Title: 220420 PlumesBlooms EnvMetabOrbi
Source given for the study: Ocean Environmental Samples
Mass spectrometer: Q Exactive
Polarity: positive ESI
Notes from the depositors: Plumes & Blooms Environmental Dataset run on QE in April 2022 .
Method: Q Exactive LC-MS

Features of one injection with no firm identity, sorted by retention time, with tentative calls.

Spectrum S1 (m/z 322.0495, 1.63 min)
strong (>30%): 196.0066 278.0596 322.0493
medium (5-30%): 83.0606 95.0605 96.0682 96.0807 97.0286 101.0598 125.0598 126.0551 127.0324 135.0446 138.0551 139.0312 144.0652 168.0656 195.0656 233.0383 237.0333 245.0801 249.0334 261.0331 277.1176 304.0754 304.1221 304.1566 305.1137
Mass differences fit CO2 to 278.0596. Tentative formulas, best first: C13H12N3O5S+ (79% of fragment height). Top candidate: [M+H]+ of C13H11N3O5S. If C13H12N3O5S+: main product ions: 278.0596 C12H12N3O3S+, 261.0331 C12H9N2O3S+, 249.0334 C11H9N2O3S+, 237.0333 C10H9N2O3S+, 233.0383 C11H9N2O2S+, 196.0066 C8H6NO3S+, 195.0656 C10H11O4+, 138.0551 C7H8NO2+, 135.0446 C8H7O2+, 127.0324 C5H7N2S+, 126.0551 C6H8NO2+, 125.0598 C7H9O2+, 97.0286 C5H5O2+, 95.0605 C5H7N2+, 83.0606 C4H7N2+. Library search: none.

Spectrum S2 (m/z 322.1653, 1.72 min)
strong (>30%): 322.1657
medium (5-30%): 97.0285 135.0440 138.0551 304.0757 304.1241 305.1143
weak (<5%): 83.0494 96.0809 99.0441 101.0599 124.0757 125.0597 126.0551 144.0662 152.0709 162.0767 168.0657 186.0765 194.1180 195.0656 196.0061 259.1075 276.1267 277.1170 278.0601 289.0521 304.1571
Likely formula C17H23NO5 ([M+H]+, ion C17H24NO5+).
Peak formulas, by exact mass: 322.1657 C17H24NO5+ precursor; 195.0656 C10H11O4+; 194.1180 C11H16NO2+; 186.0765 C8H12NO4+; 168.0657 C8H10NO3+; 162.0767 C6H12NO4+; 152.0709 C8H10NO2+; 144.0662 C6H10NO3+; 138.0551 C7H8NO2+; 135.0440 C8H7O2+; 126.0551 C6H8NO2+; 125.0597 C7H9O2+; 124.0757 C7H10NO+; 101.0599 C5H9O2+; 99.0441 C5H7O2+; 97.0285 C5H5O2+; 96.0809 C6H10N+; 83.0494 C5H7O+

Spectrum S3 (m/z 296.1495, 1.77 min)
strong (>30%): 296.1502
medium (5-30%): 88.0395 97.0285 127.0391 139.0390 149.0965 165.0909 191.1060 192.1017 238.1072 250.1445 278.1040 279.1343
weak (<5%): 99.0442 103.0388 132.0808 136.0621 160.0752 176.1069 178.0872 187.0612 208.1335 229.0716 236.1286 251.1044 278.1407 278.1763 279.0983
Likely formula C15H21NO5 ([M+H]+, ion C15H22NO5+).
Peak formulas, by exact mass: 296.1502 C15H22NO5+ precursor; 250.1445 C14H20NO3+ (CH2O2 lost); 238.1072 C12H16NO4+ (C3H6O lost); 236.1286 C13H18NO3+ (C2H4O2 lost); 208.1335 C12H18NO2+ (C3H4O3 lost); 192.1017 C11H14NO2+; 191.1060 C12H15O2+; 187.0612 C8H11O5+; 178.0872 C10H12NO2+; 176.1069 C11H14NO+; 165.0909 C10H13O2+; 160.0752 C10H10NO+; 149.0965 C10H13O+; 139.0390 C7H7O3+; 132.0808 C9H10N+; 127.0391 C6H7O3+; 103.0388 C4H7O3+; 99.0442 C5H7O2+; 97.0285 C5H5O2+; 88.0395 C3H6NO2+

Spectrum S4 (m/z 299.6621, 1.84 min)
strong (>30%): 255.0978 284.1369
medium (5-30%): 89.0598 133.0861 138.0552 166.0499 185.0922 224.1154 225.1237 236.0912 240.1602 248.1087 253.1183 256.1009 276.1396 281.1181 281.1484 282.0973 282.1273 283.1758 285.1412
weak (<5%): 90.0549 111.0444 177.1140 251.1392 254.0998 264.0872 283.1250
Small ions: 89.0598 C4H9O2+. Often a marker: 89.0598 (polyethylene glycol unit); isomers are possible. No formula scored well. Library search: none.

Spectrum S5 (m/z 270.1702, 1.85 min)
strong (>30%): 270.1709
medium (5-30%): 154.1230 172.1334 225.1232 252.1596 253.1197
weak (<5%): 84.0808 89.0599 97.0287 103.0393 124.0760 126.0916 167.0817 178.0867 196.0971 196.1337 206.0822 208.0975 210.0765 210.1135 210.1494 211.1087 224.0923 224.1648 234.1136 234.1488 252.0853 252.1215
Likely formula C14H23NO4 ([M+H]+, ion C14H24NO4+).
Peak formulas, by exact mass: 270.1709 C14H24NO4+ precursor; 252.1596 C14H22NO3+ (H2O lost); 234.1488 C14H20NO2+ (2 H2O lost); 224.1648 C13H22NO2+ (CH2O2 lost); 210.1494 C12H20NO2+ (C2H4O2 lost); 210.1135 C11H16NO3+ (C3H8O lost); 208.0975 C11H14NO3+ (C3H10O lost); 196.1337 C11H18NO2+ (C3H6O2 lost); 196.0971 C10H14NO3+ (C4H10O lost); 172.1334 C9H18NO2+ (C5H6O2 lost); 154.1230 C9H16NO+; 126.0916 C7H12NO+; 124.0760 C7H10NO+; 103.0393 C4H7O3+; 97.0287 C5H5O2+; 84.0808 C5H10N+

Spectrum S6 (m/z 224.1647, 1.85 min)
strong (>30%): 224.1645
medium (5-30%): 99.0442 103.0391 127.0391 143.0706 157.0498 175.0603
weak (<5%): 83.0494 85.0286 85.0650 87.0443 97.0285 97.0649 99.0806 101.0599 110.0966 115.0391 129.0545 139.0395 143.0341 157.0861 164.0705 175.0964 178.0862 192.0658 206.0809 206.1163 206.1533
Best ion formula, uncertain: C13H22NO2+. Another ion of the same compound would help confirm this.

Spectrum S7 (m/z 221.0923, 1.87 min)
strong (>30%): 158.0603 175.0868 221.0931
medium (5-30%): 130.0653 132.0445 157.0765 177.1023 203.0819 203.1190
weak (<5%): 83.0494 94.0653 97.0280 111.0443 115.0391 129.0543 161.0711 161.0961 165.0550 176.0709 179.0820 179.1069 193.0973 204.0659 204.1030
Tentatively Oxindolylalanine, NC(CC1C(=O)Nc2ccccc21)C(=O)O (C11H12N2O3, [M+H]+).
Ranked candidates for C11H12N2O3 [M+H]+: Oxindolylalanine, NC(CC1C(=O)Nc2ccccc21)C(=O)O 0.61; O=C(O)C1CC2c3ccccc3NOC2N1 0.04; 2-(3-amino-2-oxo-3,4-dihydro-1H-quinolin-4-yl)acetic acid, NC1C(=O)Nc2ccccc2C1CC(=O)O 0.04; O=C(O)C1CC2(O)c3ccccc3NC2N1 0.03; something else 0.28
Peak formulas, by exact mass: 221.0931 C11H13N2O3+ precursor; 204.0659 C11H10NO3+ (NH3 lost); 203.0819 C11H11N2O2+ (H2O lost); 179.0820 C9H11N2O2+ (C2H2O lost); 177.1023 C10H13N2O+ (CO2 lost); 175.0868 C10H11N2O+ (CH2O2 lost); 158.0603 C10H8NO+ (CH5NO2 lost); 157.0765 C10H9N2+ (CH2O2 + H2O lost); 132.0445 C8H6NO+ (C3H7NO2 lost); 130.0653 C9H8N+ (C2H5NO3 lost)

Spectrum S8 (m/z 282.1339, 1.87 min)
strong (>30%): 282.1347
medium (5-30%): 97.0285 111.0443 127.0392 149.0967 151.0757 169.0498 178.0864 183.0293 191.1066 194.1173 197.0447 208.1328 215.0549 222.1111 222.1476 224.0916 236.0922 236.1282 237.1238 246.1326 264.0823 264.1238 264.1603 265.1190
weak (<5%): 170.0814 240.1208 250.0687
Tentatively CC(=O)CC(C)NC(Cc1ccc(O)c(O)c1)C(=O)O or a related isomer (C14H19NO5, [M+H]+).
Peak formulas, by exact mass: 282.1347 C14H20NO5+ precursor; 264.1238 C14H18NO4+ (H2O lost); 236.1282 C13H18NO3+ (CH2O2 lost); 236.0922 C12H14NO4+ (C2H6O lost); 224.0916 C11H14NO4+ (C3H6O lost); 208.1328 C12H18NO2+ (C2H2O3 lost); 197.0447 C9H9O5+ (C5H11N lost); 194.1173 C11H16NO2+ (C3H4O3 lost); 191.1066 C12H15O2+ (C2H5NO3 lost); 183.0293 C8H7O5+ (C6H13N lost); 178.0864 C10H12NO2+; 170.0814 C8H12NO3+; 169.0498 C8H9O4+; 151.0757 C9H11O2+; 149.0967 C10H13O+; 127.0392 C6H7O3+; 111.0443 C6H7O2+; 97.0285 C5H5O2+

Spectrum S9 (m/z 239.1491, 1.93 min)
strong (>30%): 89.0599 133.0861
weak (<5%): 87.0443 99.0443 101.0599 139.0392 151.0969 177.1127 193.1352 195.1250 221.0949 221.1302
Likely pentaethylene glycol, OCCOCCOCCOCCOCCO (C10H22O6, [M+H]+). Class: Organooxygen compounds.
Ranked candidates for C10H22O6 [M+H]+: pentaethylene glycol, OCCOCCOCCOCCOCCO 0.83; something else 0.17
Peak formulas, by exact mass: 133.0861 C6H13O3+; 89.0599 C4H9O2+

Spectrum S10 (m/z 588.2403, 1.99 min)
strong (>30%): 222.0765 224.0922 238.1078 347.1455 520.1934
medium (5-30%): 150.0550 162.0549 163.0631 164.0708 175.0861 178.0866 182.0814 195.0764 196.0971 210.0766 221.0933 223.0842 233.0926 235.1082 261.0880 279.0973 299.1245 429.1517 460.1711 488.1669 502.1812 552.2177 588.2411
Tentative formulas, best first: C25H38N3O13+ (97% of fragment height). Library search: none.

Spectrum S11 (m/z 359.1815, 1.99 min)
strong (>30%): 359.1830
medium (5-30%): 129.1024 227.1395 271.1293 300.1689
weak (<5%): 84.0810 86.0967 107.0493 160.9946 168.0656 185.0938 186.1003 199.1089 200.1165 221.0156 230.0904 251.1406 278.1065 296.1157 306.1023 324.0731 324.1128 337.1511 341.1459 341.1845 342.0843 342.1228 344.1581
Mass differences fit C5H8O4 to 227.1395. Tentative formulas, best first: C16H27N2O7+ (63% of fragment height). Top candidate: [M+H]+ of C16H26N2O7. If C16H27N2O7+: main product ions: 271.1293 C12H19N2O5+, 227.1395 C11H19N2O3+, 199.1089 C9H15N2O3+, 168.0656 C8H10NO3+, 129.1024 C6H13N2O+, 107.0493 C7H7O+, 86.0967 C5H12N+, 84.0810 C5H10N+. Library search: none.

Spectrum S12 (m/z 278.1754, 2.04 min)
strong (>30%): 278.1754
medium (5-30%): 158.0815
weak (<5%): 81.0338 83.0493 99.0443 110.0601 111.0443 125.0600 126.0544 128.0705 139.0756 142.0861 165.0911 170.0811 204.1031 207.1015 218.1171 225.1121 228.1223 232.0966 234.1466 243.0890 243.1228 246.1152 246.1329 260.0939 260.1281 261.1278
Best ion formula, uncertain: C16H24NO3+.
Peak formulas, by exact mass: 278.1754 C16H24NO3+ precursor; 218.1171 C13H16NO2+ (C3H8O lost); 207.1015 C12H15O3+ (C4H9N lost); 170.0811 C8H12NO3+; 165.0911 C10H13O2+; 158.0815 C7H12NO3+; 142.0861 C7H12NO2+; 139.0756 C8H11O2+; 128.0705 C6H10NO2+; 126.0544 C6H8NO2+; 125.0600 C7H9O2+; 111.0443 C6H7O2+; 110.0601 C6H8NO+; 99.0443 C5H7O2+; 83.0493 C5H7O+; 81.0338 C5H5O+

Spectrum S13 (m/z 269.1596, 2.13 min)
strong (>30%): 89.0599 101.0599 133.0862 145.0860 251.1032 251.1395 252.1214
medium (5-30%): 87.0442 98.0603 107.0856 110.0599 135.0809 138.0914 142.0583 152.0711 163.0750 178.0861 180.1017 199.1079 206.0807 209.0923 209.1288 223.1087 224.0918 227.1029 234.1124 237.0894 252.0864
Small ions: 152.0711 C8H10NO2+, 138.0914 C8H12NO+, 133.0862 C6H13O3+, 110.0599 C6H8NO+, 98.0603 C5H8NO+, 89.0599 C4H9O2+. Often a marker: 133.0862 (polyethylene glycol unit), 89.0599 (polyethylene glycol unit); isomers are possible. No formula scored well. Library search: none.

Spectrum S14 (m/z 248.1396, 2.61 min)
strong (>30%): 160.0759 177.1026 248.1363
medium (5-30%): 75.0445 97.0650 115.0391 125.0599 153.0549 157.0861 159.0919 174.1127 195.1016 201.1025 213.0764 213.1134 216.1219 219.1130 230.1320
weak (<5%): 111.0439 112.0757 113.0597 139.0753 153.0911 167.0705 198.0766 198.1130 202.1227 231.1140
Tentatively 3-amino-N-[2-(5-hydroxy-1H-indol-3-yl)ethyl]propanamide, NCCC(=O)NCCc1c[nH]c2ccc(O)cc12 or a related isomer (C13H17N3O2, [M+H]+). Class: Indoles and derivatives.
Ranked candidates for C13H17N3O2 [M+H]+: 3-amino-N-[2-(5-hydroxy-1H-indol-3-yl)ethyl]propanamide, NCCC(=O)NCCc1c[nH]c2ccc(O)cc12 0.33; something else 0.67
Peak formulas, by exact mass: 231.1140 C13H15N2O2+ (NH3 lost); 219.1130 C12H15N2O2+ (CH3N lost); 201.1025 C12H13N2O+ (CH5NO lost); 177.1026 C10H13N2O+ (C3H5NO lost); 160.0759 C10H10NO+ (C3H8N2O lost); 159.0919 C10H11N2+ (C3H7NO2 lost); 153.0911 C9H13O2+ (C4H5N3 lost); 139.0753 C8H11O2+; 125.0599 C7H9O2+; 113.0597 C6H9O2+; 112.0757 C6H10NO+; 97.0650 C6H9O+; 75.0445 C3H7O2+

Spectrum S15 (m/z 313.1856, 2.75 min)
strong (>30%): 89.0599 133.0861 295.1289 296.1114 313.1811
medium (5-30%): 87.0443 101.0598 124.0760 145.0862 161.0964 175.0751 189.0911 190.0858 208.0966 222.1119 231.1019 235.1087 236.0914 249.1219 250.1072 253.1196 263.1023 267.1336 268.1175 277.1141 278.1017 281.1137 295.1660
Small ions: 133.0861 C6H13O3+, 124.0760 C7H10NO+, 101.0598 C5H9O2+, 89.0599 C4H9O2+, 87.0443 C4H7O2+. Often a marker: 133.0861 (polyethylene glycol unit), 89.0599 (polyethylene glycol unit); isomers are possible. No formula scored well. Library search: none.
